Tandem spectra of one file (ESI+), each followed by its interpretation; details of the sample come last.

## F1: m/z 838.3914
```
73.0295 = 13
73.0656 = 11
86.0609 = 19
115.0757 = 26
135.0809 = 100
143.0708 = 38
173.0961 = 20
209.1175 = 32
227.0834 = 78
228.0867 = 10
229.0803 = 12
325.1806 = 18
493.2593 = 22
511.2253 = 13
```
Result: Low-mass fragments fit 86.0609 C4H8NO+, 73.0656 C4H9O+, 73.0295 C3H5O2+. Formula: undetermined. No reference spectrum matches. Retention time: 889 s.

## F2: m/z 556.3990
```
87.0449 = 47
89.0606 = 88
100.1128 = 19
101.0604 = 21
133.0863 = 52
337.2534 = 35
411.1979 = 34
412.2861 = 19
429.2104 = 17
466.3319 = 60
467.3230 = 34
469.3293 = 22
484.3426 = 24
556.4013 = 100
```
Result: Low-mass fragments fit 101.0604 C5H9O2+, 100.1128 C6H14N+, 89.0606 C4H9O2+, 87.0449 C4H7O2+. Formula: undetermined. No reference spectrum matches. Retention time: 889 s.

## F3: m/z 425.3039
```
57.0710 = 31 C4H9+
73.0658 = 26 C4H9O+
95.0864 = 31 C7H11+
100.1130 = 33
101.0605 = 39 C5H9O2+
105.0706 = 63 C8H9+
109.1020 = 30 C8H13+
119.0862 = 38 C9H11+
127.0757 = 45 C7H11O2+
174.0556 = 42
335.2382 = 54 C24H31O+ (loss of C4H10O2)
339.2680 = 27 C24H35O+ (loss of C4H6O2)
353.2495 = 31 C24H33O2+ (loss of C4H8O)
425.3067 = 100 C28H41O3+ (precursor)
```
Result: Ion formula probably C28H41O3+. This ion alone may not settle the call. Retention time: 890 s.

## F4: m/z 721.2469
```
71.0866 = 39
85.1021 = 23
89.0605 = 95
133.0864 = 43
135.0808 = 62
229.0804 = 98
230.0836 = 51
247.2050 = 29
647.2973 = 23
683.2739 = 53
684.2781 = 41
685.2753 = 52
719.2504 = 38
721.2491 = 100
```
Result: Losses from the precursor: HCl to 685.2753. Low-mass fragments fit 89.0605 C4H9O2+, 85.1021 C6H13+, 71.0866 C5H11+. Formula: undetermined. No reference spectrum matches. Retention time: 890 s.

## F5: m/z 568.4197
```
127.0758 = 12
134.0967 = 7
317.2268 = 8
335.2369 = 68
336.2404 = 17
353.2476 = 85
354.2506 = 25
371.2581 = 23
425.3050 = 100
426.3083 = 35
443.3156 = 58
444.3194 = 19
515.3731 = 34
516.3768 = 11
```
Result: Likely formula C32H54O7 ([M+NH4]+, ion C32H58NO7+). Some main peaks are unassigned, so the spectrum may be mixed. Retention time: 891 s.

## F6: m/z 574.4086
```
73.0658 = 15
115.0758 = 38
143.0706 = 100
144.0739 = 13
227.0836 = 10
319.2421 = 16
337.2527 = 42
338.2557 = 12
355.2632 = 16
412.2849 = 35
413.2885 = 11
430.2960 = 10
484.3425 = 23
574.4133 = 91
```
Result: Low-mass fragments fit 73.0658 C4H9O+. Formula: undetermined. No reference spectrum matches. Retention time: 891 s.

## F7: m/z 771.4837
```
57.0711 = 11 C4H9+
71.0865 = 16 C5H11+
81.0707 = 10 C6H9+
83.0863 = 7 C6H11+
85.1020 = 11 C6H13+
89.0605 = 13 C4H9O2+
95.0863 = 13 C7H11+
97.1019 = 7 C7H13+
109.1019 = 5 C8H13+
135.0807 = 5 C9H11O+
341.3054 = 6 C21H41O3+
629.5525 = 5
631.5674 = 16
771.4865 = 100 C39H72NaO13+ (precursor)
```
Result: [M+Na]+ of C39H72O13; a weak lead is CCCCCCCCCc1ccc(OCCOCCOCCOCCOCCOCCOCCOCCOCCOCCOCCOCCO)cc1 or something close to it. This ion alone may not settle the call. Retention time: 891 s.

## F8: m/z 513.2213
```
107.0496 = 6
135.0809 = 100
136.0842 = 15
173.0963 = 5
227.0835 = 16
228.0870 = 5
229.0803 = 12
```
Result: Ion formula probably C30H36ClO5+. What was isolated is the M+2 isotope of that ion. Retention time: 891 s.

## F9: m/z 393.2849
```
71.0865 = 4 C5H11+
149.0236 = 24 C8H5O3+
150.0270 = 5
376.2595 = 100 C21H34N3O3+ (loss of NH3)
377.2628 = 25
```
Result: Ion formula probably C21H37N4O3+. Retention time: 891 s.
Ranked candidates for C21H33N3O3 [M+NH4]+: CC(C)(C)C(=O)Nc1cc(NC(=O)C(C)(C)C)cc(NC(=O)C(C)(C)C)c1 (0.25) | not listed (0.75)

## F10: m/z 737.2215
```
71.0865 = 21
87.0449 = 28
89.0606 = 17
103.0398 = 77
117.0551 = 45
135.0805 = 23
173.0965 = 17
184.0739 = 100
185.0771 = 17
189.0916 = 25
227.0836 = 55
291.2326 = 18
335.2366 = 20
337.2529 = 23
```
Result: Low-mass fragments fit 117.0551 C5H9O3+, 103.0398 C4H7O3+, 89.0606 C4H9O2+, 87.0449 C4H7O2+, 71.0865 C5H11+. Formula: undetermined. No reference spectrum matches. Retention time: 892 s.

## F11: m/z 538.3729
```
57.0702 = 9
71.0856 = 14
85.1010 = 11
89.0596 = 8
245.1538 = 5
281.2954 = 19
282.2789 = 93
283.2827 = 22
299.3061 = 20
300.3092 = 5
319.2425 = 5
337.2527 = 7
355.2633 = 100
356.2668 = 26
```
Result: Ion formula probably C30H52NO7+. Some main peaks are unassigned, so the spectrum may be mixed. Retention time: 892 s.

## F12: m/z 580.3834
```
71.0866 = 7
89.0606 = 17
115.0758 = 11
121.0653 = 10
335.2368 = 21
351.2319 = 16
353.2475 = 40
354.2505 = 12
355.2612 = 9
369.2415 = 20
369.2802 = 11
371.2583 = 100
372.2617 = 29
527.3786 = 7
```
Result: Low-mass fragments fit 89.0606 C4H9O2+, 71.0866 C5H11+. Formula: undetermined. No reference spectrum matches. Retention time: 892 s.

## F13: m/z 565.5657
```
89.0606 = 15
119.0860 = 88 C9H11+
281.2956 = 21 C18H37N2+
282.2789 = 94 C18H36NO+
283.2825 = 20
299.3060 = 21 C18H39N2O+
309.3270 = 23 C20H41N2+
310.3103 = 100 C20H40NO+
311.3144 = 21
327.3373 = 20 C20H43N2O+
331.0586 = 15
371.0893 = 31
449.1355 = 19
489.1676 = 20
```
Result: Likely formula C36H72N2O2 ([M+H]+, ion C36H73N2O2+). Retention time: 893 s.
Ranked candidates for C36H72N2O2 [M+H]+: N-[2-(hexadecanoylamino)ethyl]octadecanamide, CCCCCCCCCCCCCCCCCC(=O)NCCNC(=O)CCCCCCCCCCCCCCC (0.20) | N-[4-(hexadecanoylamino)butyl]hexadecanamide, CCCCCCCCCCCCCCCC(=O)NCCCCNC(=O)CCCCCCCCCCCCCCC (0.11) | not listed (0.69)

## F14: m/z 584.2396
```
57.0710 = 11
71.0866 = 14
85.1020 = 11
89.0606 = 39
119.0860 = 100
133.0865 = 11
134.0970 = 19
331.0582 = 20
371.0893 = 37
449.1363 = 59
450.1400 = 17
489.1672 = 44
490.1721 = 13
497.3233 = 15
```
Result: Low-mass fragments fit 134.0970 C9H12N+, 119.0860 C9H11+, 89.0606 C4H9O2+, 85.1020 C6H13+, 71.0866 C5H11+, 57.0710 C4H9+. Tentative formulas, best first: C33H34N3O7+ 0.25. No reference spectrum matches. Retention time: 893 s.

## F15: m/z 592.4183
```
71.0866 = 21 C5H11+
73.0294 = 29 C3H5O2+
89.0606 = 56
100.1129 = 24 C6H14N+
132.1024 = 24 C6H14NO2+
133.0864 = 27
309.3271 = 22
310.3104 = 100 C20H40NO+
327.3370 = 23
335.2367 = 65
337.2538 = 21
353.2479 = 28
371.2578 = 28 C24H35O3+
484.3419 = 37 C27H48O7+•
```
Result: Ion formula probably C34H58NO7+. Retention time: 894 s.

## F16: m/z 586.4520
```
57.0710 = 17 C4H9+
59.0503 = 15 C3H7O+
71.0866 = 21 C5H11+
73.0658 = 11 C4H9O+
85.1020 = 21 C6H13+
87.0449 = 8 C4H7O2+
89.0606 = 100 C4H9O2+
105.0706 = 7 C8H9+
117.0916 = 9 C6H13O2+
119.0860 = 18 C9H11+
133.0864 = 39 C6H13O3+
177.1124 = 9 C8H17O4+
450.1408 = 8
497.3236 = 9
```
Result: [M+NH4]+ of C29H60O10; a weak lead is CCCCCCCCCCCOCCOCCOCCOCCOCCOCCOCCOCCOCCO or something close to it. Class: Organooxygen compounds. Retention time: 894 s.
Ranked candidates for C29H60O10 [M+NH4]+: CCCCCCCCCCCOCCOCCOCCOCCOCCOCCOCCOCCOCCO (0.26) | not listed (0.74)

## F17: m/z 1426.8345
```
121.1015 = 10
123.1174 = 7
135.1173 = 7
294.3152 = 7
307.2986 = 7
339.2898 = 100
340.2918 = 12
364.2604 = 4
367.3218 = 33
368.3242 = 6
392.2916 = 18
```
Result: Low-mass fragments fit 135.1173 C10H15+, 123.1174 C9H15+, 121.1015 C9H13+. Formula: undetermined. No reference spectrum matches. Retention time: 894 s.

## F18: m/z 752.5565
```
67.0553 = 56 C5H7+
69.0709 = 52 C5H9+
71.0865 = 40 C5H11+
79.0551 = 36 C6H7+
81.0708 = 74 C6H9+
83.0864 = 38 C6H11+
93.0707 = 52 C7H9+
95.0864 = 74 C7H11+
107.0862 = 47 C8H11+
119.0857 = 37 C9H11+
120.9667 = 99
121.1016 = 40 C9H13+
135.0809 = 54 C9H11O+
164.0085 = 100 C2H8NNaO4P+
```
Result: Likely the lipid PE O-36:2 (C41H80NO7P, [M+Na]+). This ion alone may not settle the call. Retention time: 895 s.

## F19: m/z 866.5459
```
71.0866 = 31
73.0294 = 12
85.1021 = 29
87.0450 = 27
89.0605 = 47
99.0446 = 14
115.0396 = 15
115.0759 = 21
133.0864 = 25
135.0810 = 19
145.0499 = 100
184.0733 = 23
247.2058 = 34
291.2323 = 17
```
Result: Low-mass fragments fit 115.0396 C5H7O3+, 89.0605 C4H9O2+, 87.0450 C4H7O2+, 85.1021 C6H13+, 73.0294 C3H5O2+, 71.0866 C5H11+. Formula: undetermined. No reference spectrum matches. Retention time: 895 s.

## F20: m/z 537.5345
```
57.0710 = 9 C4H9+
59.0502 = 4 C3H7O+
71.0866 = 14 C5H11+
85.1020 = 11 C6H13+
89.0606 = 7
281.2953 = 22 C18H37N2+
282.2789 = 100 C18H36NO+
283.2826 = 20
299.3060 = 22 C18H39N2O+
300.3096 = 5
355.2633 = 16
356.2663 = 4
```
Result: [M+H]+ of C34H68N2O2; a weak lead is N-[2-(hexadecanoylamino)ethyl]hexadecanamide, CCCCCCCCCCCCCCCC(=O)NCCNC(=O)CCCCCCCCCCCCCCC or something close to it. Class: Fatty Acyls. Retention time: 895 s.
Ranked candidates for C34H68N2O2 [M+H]+: N-[2-(hexadecanoylamino)ethyl]hexadecanamide, CCCCCCCCCCCCCCCC(=O)NCCNC(=O)CCCCCCCCCCCCCCC (0.64) | not listed (0.36)

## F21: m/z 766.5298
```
57.0710 = 12 C4H9+
71.0866 = 35 C5H11+
85.1020 = 25 C6H13+
87.0449 = 21 C4H7O2+
89.0606 = 100 C4H9O2+
121.0652 = 11 C8H9O+
133.0864 = 50 C6H13O3+
135.0808 = 10 C9H11O+
147.0807 = 11 C10H11O+
173.0965 = 12 C12H13O+
227.0835 = 10
247.2059 = 25 C17H27O+
291.2322 = 24 C19H31O2+
341.3061 = 13 C21H41O3+
```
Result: [M+NH4]+ of C39H72O13; a weak lead is CCCCCCCCCc1ccc(OCCOCCOCCOCCOCCOCCOCCOCCOCCOCCOCCOCCO)cc1 or something close to it. Retention time: 896 s.
Ranked candidates for C39H72O13 [M+NH4]+: CCCCCCCCCc1ccc(OCCOCCOCCOCCOCCOCCOCCOCCOCCOCCOCCOCCO)cc1 (0.33) | CCCCCCC(C)(C)c1ccc(OCCOCCOCCOCCOCCOCCOCCOCCOCCOCCOCCOCCO)cc1 (0.04) | not listed (0.63)

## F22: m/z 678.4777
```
57.0711 = 11 C4H9+
71.0866 = 39 C5H11+
85.1021 = 24 C6H13+
87.0449 = 19 C4H7O2+
89.0606 = 100 C4H9O2+
121.0656 = 13 C8H9O+
133.0864 = 56 C6H13O3+
143.0708 = 12
165.0912 = 10 C10H13O2+
177.1129 = 8 C8H17O4+
247.2058 = 29 C17H27O+
291.2322 = 31 C19H31O2+
335.2354 = 9
551.3277 = 8
```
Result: [M+NH4]+ of C35H64O11; a weak lead is CC(C)CCCCCCc1ccc(OCCOCCOCCOCCOCCOCCOCCOCCOCCOCCO)cc1 or something close to it. Class: Phenol ethers. Retention time: 896 s.
Ranked candidates for C35H64O11 [M+NH4]+: CCCCCCCCCc1ccc(OCCOCCOCCOCCOCCOCCOCCOCCOCCOCCO)cc1 (0.29) | CCCCCCC(C)(C)c1ccc(OCCOCCOCCOCCOCCOCCOCCOCCOCCOCCO)cc1 (0.14) | CC(C)C(C)CC(C)(C)c1ccc(OCCOCCOCCOCCOCCOCCOCCOCCOCCOCCO)cc1 (0.06) | CC(C)CCCCCCc1ccc(OCCOCCOCCOCCOCCOCCOCCOCCOCCOCCO)cc1 (0.03) | not listed (0.48)

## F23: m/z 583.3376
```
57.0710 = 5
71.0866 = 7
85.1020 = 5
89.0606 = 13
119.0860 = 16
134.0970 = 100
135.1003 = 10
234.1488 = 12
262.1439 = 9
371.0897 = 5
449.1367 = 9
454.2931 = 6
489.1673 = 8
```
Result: Low-mass fragments fit 134.0970 C9H12N+, 119.0860 C9H11+, 89.0606 C4H9O2+, 71.0866 C5H11+. Formula: undetermined. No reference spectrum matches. Retention time: 896 s.

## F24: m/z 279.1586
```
57.0710 = 11 C4H9+
149.0236 = 100 C8H5O3+
150.0269 = 10
219.1746 = 24
220.1780 = 5
```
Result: [M+H]+ of C16H22O4; a weak lead is Dibutyl phthalate, CCCCOC(=O)c1ccccc1C(=O)OCCCC or something close to it. Class: Benzene and substituted derivatives. Retention time: 897 s.
Ranked candidates for C16H22O4 [M+H]+: Dibutyl phthalate, CCCCOC(=O)c1ccccc1C(=O)OCCCC (0.54) | Diisobutyl phthalate, CC(C)COC(=O)c1ccccc1C(=O)OCC(C)C (0.11) | not listed (0.35)

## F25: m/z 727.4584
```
57.0710 = 15 C4H9+
59.0503 = 8 C3H7O+
71.0865 = 20 C5H11+
81.0709 = 8 C6H9+
83.0864 = 8 C6H11+
85.1020 = 16 C6H13+
89.0606 = 40 C4H9O2+
95.0863 = 12 C7H11+
105.0706 = 7 C8H9+
133.0862 = 7 C6H13O3+
135.0811 = 7 C9H11O+
227.0836 = 22
339.2899 = 36
727.4606 = 100 C37H68NaO12+ (precursor)
```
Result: Likely formula C37H68O12 ([M+Na]+, ion C37H68NaO12+). This ion alone may not settle the call. Retention time: 897 s.

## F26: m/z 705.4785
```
57.0710 = 37 C4H9+
71.0866 = 59 C5H11+
73.0295 = 20 C3H5O2+
83.0865 = 23 C6H11+
85.1020 = 43 C6H13+
87.0450 = 25 C4H7O2+
89.0606 = 100 C4H9O2+
95.0863 = 22 C7H11+
100.1129 = 29
121.0653 = 18 C8H9O+
133.0864 = 40 C6H13O3+
247.2065 = 24 C17H27O+
313.2741 = 88 C19H37O3+
314.2761 = 26
```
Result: [M+H]+ of C37H68O12; a weak lead is CCCCCCCCCc1ccc(OCCOCCOCCOCCOCCOCCOCCOCCOCCOCCOCCO)cc1 or something close to it. Retention time: 897 s.
Ranked candidates for C37H68O12 [M+H]+: CCCCCCCCCc1ccc(OCCOCCOCCOCCOCCOCCOCCOCCOCCOCCOCCO)cc1 (0.33) | not listed (0.67)

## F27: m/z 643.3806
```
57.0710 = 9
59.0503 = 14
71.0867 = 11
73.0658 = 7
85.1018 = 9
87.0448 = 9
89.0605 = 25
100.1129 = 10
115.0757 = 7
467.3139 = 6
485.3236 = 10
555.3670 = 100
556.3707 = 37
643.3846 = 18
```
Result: Low-mass fragments fit 100.1129 C6H14N+, 89.0605 C4H9O2+, 87.0448 C4H7O2+, 85.1018 C6H13+, 73.0658 C4H9O+, 71.0867 C5H11+, 59.0503 C3H7O+, 57.0710 C4H9+. Formula: undetermined. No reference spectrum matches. Retention time: 897 s.

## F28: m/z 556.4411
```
57.0710 = 10 C4H9+
59.0503 = 11 C3H7O+
71.0865 = 13 C5H11+
85.1021 = 10 C6H13+
87.0449 = 34 C4H7O2+
89.0606 = 100 C4H9O2+
100.1129 = 18
101.0606 = 10 C5H9O2+
115.0757 = 9 C6H11O2+
133.0863 = 59 C6H13O3+
177.1125 = 15 C8H17O4+
337.2535 = 10
469.3305 = 17
484.3409 = 12
```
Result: [M+NH4]+ of C28H58O9; a weak lead is Octaethylene glycol monododecyl ether, CCCCCCCCCCCCOCCOCCOCCOCCOCCOCCOCCOCCO or something close to it. Retention time: 898 s.
Ranked candidates for C28H58O9 [M+NH4]+: Octaethylene glycol monododecyl ether, CCCCCCCCCCCCOCCOCCOCCOCCOCCOCCOCCOCCO (0.69) | not listed (0.31)

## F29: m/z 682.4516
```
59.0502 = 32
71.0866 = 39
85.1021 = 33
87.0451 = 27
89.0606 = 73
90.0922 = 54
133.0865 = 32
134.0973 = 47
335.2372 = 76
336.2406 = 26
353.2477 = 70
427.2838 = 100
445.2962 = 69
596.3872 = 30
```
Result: Low-mass fragments fit 134.0973 C9H12N+, 90.0922 C4H12NO+, 89.0606 C4H9O2+, 87.0451 C4H7O2+, 85.1021 C6H13+, 71.0866 C5H11+, 59.0502 C3H7O+. Formula: undetermined. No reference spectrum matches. Retention time: 898 s.

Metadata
Organism: Fusarium fujikuroi
Acquired on: Q Exactive
Treatment: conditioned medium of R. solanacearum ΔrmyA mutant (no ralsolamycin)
Medium: high-nitrogen ICI medium (60 mM NH4NO3)
Material: culture extract
Data set: Fusarium
